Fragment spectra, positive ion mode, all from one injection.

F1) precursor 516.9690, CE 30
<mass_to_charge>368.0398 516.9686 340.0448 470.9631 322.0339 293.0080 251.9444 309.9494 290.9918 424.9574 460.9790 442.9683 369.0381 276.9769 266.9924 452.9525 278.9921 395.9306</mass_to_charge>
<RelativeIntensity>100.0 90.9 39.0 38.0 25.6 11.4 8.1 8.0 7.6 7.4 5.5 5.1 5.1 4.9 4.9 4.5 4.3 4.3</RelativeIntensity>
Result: Likely inorganic or metal-containing ion. (p = 0.80).

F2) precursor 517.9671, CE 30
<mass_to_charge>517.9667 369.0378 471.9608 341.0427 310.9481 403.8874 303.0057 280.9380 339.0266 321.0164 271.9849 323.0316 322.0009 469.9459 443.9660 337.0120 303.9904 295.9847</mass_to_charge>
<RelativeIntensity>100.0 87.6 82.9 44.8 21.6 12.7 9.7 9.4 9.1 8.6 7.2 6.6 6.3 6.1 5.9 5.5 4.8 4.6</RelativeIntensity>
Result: Likely inorganic or metal-containing ion. (p = 0.80).

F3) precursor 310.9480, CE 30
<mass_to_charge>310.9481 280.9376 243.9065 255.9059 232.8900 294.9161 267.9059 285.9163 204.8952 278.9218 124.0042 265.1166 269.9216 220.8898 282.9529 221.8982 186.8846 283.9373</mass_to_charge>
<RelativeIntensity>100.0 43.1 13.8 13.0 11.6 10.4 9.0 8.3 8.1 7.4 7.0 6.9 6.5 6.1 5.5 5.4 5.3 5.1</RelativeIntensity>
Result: Likely inorganic or metal-containing ion. (p = 0.80).

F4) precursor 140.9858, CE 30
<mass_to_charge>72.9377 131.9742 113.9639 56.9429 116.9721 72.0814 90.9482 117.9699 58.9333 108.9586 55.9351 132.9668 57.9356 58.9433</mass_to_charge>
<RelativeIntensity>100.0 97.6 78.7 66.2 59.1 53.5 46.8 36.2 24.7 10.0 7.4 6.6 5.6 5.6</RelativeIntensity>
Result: Likely inorganic or metal-containing ion. (p = 0.80).

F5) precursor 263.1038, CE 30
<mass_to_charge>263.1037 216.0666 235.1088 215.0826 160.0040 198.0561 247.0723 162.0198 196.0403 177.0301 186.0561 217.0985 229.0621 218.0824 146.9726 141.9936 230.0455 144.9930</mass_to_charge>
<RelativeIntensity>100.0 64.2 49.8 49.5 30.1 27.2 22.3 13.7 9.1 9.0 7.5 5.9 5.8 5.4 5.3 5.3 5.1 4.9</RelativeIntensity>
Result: Ion formula probably C13H15N2O4+. (p = 0.71).
Assigned peaks: 263.1037: precursor; 247.0723: C12H11N2O4+; 235.1088: C12H15N2O3+; 229.0621: C12H9N2O3+; 218.0824: C12H12NO3+; 217.0985: C12H13N2O2+; 216.0666: C12H10NO3+; 215.0826: C12H11N2O2+; 198.0561: C12H8NO2+; 186.0561: C11H8NO2+; 177.0301: C8H5N2O3+

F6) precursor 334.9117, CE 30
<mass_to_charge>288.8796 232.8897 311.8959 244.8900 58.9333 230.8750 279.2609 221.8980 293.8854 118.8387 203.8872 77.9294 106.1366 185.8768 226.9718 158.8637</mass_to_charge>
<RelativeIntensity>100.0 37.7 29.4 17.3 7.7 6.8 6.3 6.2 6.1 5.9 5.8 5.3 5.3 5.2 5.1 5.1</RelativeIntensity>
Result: Likely inorganic or metal-containing ion. (p = 0.80).

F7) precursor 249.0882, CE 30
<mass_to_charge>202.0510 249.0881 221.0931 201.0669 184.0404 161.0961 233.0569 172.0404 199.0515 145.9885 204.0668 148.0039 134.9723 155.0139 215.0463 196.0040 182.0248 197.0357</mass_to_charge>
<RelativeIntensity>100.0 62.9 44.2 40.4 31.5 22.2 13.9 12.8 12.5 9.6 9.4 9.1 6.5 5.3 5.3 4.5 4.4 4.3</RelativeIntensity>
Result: Likely metal adduct ion. (p = 0.57).

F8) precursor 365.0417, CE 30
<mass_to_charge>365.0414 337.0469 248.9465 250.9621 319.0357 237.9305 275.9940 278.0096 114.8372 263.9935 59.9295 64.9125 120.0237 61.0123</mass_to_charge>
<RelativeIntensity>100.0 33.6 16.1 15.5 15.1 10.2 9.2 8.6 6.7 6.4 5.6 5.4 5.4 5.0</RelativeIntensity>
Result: Losses from the precursor: CO to 337.0469. Candidate ion formulas, none certain: C12H15Cl2N4O5+ 0.12.

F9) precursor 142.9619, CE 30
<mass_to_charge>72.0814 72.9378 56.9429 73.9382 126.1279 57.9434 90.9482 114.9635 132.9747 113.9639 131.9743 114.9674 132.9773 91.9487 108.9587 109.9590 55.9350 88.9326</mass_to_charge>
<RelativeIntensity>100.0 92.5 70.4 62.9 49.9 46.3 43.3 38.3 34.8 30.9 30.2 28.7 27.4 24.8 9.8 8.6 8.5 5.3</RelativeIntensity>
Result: Likely inorganic or metal-containing ion. (p = 0.80).

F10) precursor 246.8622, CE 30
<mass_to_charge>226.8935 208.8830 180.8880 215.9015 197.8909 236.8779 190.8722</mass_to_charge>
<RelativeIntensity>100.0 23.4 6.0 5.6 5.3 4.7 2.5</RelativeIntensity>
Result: Likely inorganic or metal-containing ion. (p = 0.80).

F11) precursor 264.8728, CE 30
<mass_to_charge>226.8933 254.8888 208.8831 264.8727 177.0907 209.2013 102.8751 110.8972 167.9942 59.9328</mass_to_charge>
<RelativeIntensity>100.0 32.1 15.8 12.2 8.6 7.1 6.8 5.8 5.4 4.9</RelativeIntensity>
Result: Likely inorganic or metal-containing ion. (p = 0.80).

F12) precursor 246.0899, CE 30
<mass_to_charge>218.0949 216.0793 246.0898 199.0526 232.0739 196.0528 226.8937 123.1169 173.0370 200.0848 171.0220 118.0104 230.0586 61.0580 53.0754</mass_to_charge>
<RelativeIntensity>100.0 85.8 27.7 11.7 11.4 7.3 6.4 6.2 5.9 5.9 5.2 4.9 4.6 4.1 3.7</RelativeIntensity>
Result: Losses from the precursor: CO to 218.0949, CH2O to 216.0793. Fragments with one fitting formula: 123.1169 C9H15+.

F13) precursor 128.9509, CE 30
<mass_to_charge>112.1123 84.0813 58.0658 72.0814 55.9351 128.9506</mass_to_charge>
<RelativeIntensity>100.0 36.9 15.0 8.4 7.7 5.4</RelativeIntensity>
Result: Unassigned.

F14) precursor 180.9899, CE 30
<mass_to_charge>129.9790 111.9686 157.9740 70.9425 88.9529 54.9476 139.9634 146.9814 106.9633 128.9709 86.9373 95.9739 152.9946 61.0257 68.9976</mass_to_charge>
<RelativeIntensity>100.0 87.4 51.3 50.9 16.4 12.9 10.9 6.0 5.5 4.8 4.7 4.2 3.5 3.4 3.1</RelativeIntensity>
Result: Likely inorganic or metal-containing ion. (p = 0.80).

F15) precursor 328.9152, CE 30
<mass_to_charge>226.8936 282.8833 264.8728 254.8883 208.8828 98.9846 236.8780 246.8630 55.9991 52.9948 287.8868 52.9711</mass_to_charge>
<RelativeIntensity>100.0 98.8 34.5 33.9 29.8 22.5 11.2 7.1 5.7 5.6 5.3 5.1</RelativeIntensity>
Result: Likely inorganic or metal-containing ion. (p = 0.80).

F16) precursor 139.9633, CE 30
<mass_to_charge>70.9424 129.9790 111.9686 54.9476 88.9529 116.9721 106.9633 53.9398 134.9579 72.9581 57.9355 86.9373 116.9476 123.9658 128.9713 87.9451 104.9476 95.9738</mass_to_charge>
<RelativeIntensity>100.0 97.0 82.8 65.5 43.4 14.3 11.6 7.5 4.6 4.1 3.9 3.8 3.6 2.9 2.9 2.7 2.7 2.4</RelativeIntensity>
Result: Likely inorganic or metal-containing ion. (p = 0.80).

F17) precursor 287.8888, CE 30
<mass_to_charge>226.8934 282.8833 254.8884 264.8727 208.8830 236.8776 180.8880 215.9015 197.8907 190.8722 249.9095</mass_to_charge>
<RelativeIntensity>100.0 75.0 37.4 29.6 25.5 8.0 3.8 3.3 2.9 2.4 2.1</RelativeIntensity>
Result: Likely inorganic or metal-containing ion. (p = 0.80).

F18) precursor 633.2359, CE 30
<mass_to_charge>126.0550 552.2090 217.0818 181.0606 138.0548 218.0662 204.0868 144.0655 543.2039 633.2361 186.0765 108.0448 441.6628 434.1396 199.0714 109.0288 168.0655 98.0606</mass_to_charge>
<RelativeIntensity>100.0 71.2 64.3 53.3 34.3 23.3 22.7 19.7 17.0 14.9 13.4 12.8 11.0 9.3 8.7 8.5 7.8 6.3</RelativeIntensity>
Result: Fragments with one fitting formula: 168.0655 C8H10NO3+, 144.0655 C6H10NO3+, 126.0550 C6H8NO2+, 109.0288 C6H5O2+, 108.0448 C6H6NO+, 98.0606 C5H8NO+.

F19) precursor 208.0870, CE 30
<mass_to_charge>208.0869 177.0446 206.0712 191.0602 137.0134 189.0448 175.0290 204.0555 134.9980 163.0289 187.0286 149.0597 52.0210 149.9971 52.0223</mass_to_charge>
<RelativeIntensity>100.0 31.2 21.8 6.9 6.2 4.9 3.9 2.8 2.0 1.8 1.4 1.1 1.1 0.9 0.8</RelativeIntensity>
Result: Losses from the precursor: NH3 to 191.0602, CH5N to 177.0446.

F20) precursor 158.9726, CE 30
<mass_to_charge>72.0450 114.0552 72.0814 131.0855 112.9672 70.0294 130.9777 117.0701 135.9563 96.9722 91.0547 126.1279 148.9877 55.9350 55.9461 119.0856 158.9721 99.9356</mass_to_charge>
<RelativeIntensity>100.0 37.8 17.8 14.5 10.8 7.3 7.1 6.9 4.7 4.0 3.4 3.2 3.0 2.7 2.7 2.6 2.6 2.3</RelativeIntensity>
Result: Losses from the precursor: CH2O2 to 112.9672.

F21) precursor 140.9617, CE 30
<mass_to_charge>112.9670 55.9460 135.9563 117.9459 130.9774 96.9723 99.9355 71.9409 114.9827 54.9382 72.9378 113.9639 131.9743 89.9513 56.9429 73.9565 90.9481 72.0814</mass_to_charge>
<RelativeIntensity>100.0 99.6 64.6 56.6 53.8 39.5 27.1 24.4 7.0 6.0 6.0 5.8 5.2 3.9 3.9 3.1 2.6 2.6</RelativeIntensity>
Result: Likely inorganic or metal-containing ion. (p = 0.80).

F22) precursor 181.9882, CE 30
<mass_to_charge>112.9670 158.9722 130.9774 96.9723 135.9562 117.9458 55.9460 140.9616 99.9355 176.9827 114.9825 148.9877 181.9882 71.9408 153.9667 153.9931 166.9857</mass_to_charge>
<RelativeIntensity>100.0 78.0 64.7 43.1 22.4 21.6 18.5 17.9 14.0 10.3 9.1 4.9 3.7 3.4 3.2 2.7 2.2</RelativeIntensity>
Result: Likely inorganic or metal-containing ion. (p = 0.80).

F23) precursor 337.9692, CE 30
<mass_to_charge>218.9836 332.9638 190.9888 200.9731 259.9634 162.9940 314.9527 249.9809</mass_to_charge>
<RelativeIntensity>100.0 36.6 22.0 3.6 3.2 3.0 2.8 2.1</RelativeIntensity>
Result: Likely inorganic or metal-containing ion. (p = 0.80).

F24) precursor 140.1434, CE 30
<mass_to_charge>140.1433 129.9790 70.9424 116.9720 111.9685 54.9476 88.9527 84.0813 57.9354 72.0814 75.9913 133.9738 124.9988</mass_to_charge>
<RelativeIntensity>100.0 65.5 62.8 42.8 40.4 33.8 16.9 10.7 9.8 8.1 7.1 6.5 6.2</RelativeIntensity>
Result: Ion formula probably C9H18N+. Possibly formed in the source. Much of the strong signal is not assigned to this ion.

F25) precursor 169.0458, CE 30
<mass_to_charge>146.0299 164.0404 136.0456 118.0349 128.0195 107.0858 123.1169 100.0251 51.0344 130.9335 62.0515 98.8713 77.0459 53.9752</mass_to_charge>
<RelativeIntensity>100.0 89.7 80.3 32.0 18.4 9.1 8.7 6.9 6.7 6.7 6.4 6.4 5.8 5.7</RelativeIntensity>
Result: Likely magnesium adduct ion: MgC5H9N2O3+. (p = 0.85).
